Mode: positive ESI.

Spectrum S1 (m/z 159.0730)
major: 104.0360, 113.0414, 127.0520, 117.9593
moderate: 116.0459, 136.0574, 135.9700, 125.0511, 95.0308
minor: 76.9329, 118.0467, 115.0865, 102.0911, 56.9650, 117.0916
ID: No confident match or formula. Observed at 6.7 min.

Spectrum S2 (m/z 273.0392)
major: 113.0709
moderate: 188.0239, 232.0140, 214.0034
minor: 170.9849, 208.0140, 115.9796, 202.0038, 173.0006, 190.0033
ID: Likely iron adduct ion: FeC8H15N3O4+. Confidence 0.88. Observed at 6.5 min.

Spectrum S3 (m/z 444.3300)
major: 89.0596, 133.0859, 121.0647 [C8H9O+], 165.0910 [C10H13O2+], 57.0702 [C4H9+], 315.1799 [C16H27O6+]
moderate: 209.1170 [C12H17O3+], 277.2158, 233.1899 [C16H25O+], 147.0803 [C10H11O+]
minor: 177.1118, 227.1283 [C12H19O4+], 271.1526, 87.0441 [C4H7O2+]
ID: Likely CC(C)(C)CC(C)(C)c1ccc(OCCOCCOCCOCCOCCO)cc1 (C24H42O6, [M+NH4]+). Class: Benzene and substituted derivatives. Confidence 0.76. Observed at 7.4 min.
Possible structures for C24H42O6 [M+NH4]+ (probability): CC(C)(C)CC(C)(C)c1ccc(OCCOCCOCCOCCOCCO)cc1: 0.76; something else: 0.24

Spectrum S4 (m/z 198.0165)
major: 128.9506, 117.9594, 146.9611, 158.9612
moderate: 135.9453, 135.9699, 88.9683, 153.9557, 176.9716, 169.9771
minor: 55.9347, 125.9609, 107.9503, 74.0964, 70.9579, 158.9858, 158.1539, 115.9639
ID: Likely inorganic or metal-containing ion. Confidence 0.80. Observed at 6.6 min.

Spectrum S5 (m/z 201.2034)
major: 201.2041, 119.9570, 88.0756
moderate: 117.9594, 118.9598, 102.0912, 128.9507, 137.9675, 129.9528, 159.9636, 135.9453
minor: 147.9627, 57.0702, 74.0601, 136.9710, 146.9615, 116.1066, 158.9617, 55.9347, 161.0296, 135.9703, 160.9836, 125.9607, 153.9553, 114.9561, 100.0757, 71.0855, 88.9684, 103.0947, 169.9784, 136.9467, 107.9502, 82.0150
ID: Composition C12H26NO+; not identified further. What was isolated is the M+1 isotope of that ion. Observed at 6.8 min.

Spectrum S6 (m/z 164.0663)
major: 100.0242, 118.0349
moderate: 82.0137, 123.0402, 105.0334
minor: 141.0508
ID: Likely magnesium adduct ion: MgC6H10N3O+. Confidence 0.56. Observed at 6.9 min.

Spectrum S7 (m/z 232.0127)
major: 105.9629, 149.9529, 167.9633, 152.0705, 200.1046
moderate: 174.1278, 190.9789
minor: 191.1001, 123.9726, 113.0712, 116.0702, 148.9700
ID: Not annotated. Observed at 6.4 min.

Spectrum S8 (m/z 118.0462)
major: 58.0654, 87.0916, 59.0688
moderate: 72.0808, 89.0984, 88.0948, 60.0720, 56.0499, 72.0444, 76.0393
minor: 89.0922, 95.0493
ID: Unknown. Observed at 6.1 min.

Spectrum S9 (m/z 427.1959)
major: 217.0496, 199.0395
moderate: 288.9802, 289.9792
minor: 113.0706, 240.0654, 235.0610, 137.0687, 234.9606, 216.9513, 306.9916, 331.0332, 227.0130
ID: Small ions: 113.0706 C5H9N2O+. Ranked ion formulas (unconfirmed): C22H27N4O5+ 0.42. Observed at 6.5 min.

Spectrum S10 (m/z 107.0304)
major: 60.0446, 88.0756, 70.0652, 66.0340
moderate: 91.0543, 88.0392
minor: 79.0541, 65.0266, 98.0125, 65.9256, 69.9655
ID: Not annotated. Observed at 5.7 min.

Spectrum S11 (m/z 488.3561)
major: 89.0596, 133.0859, 165.0910 [C10H13O2+], 121.0647 [C8H9O+], 57.0702 [C4H9+], 277.2159
moderate: 233.1897 [C16H25O+], 209.1171 [C12H17O3+], 359.2063 [C18H31O7+], 177.1117
minor: 87.0439 [C4H7O2+], 147.0808 [C10H11O+]
ID: Likely CC(C)(C)CC(C)(C)c1ccc(OCCOCCOCCOCCOCCOCCO)cc1 (C26H46O7, [M+NH4]+). Class: Benzene and substituted derivatives. Confidence 0.77. Observed at 7.4 min.
Possible structures for C26H46O7 [M+NH4]+ (probability): CC(C)(C)CC(C)(C)c1ccc(OCCOCCOCCOCCOCCOCCO)cc1: 0.77; something else: 0.23

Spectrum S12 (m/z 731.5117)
major: 89.0597 [C4H9O2+], 133.0860 [C6H13O3+]
moderate: 95.0855 [C7H11+], 85.1012 [C6H13+], 81.0702 [C6H9+], 71.0856 [C5H11+], 83.0855 [C6H11+], 87.0441 [C4H7O2+], 589.5198, 109.1013 [C8H13+], 69.0700 [C5H9+], 57.0703 [C4H9+]
minor: 67.0544 [C5H7+], 97.1011 [C7H13+], 121.1015 [C9H13+], 590.5226, 135.1170 [C10H15+], 149.1324 [C11H17+], 55.0546 [C4H7+], 123.1169 [C9H15+], 418.2882, 479.1490, 451.0908
ID: Likely formula C36H74O14 ([M+H]+, ion C36H75O14+). This scan alone may not settle the call. Confidence 0.84. Observed at 7.2 min.
Possible structures for C36H74O14 [M+H]+ (probability): CCCCCCCCCCOCCOCCOCCOCCOCCOCCOCCOCCOCCOCCOCCOCCOCCO: 0.39; something else: 0.61

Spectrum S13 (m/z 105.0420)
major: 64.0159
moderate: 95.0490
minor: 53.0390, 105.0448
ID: Small ions: 53.0390 C4H5+. Observed at 6.4 min.

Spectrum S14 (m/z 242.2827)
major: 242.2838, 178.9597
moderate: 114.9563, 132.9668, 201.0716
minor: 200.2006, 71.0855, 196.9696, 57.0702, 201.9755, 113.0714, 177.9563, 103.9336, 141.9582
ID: Ion formula probably C16H36N+. This scan alone may not settle the call. Observed at 6.6 min.

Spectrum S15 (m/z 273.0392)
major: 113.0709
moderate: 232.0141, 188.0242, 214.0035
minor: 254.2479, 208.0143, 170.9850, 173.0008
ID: Likely iron adduct ion: FeC8H15N3O4+. Confidence 0.88. Observed at 5.9 min.

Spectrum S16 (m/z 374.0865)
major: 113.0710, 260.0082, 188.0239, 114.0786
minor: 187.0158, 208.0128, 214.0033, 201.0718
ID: Ranked ion formulas (unconfirmed): C10H22N3O8P2+ 0.62. Top candidate: [M+H]+ of C10H21N3O8P2. If C10H22N3O8P2+: main product ions: 260.0082 C5H12NO7P2+, 214.0033 C4H10NO5P2+, 208.0128 C2H12NO6P2+, 188.0239 C3H12NO4P2+, 187.0158 C7H8O4P+, 113.0710 C5H9N2O+. Observed at 6.9 min.

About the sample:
Mass spectrometer: Q Exactive
Run type: blank
Method: LC-MS/MS, Q Exactive, DDA
Study: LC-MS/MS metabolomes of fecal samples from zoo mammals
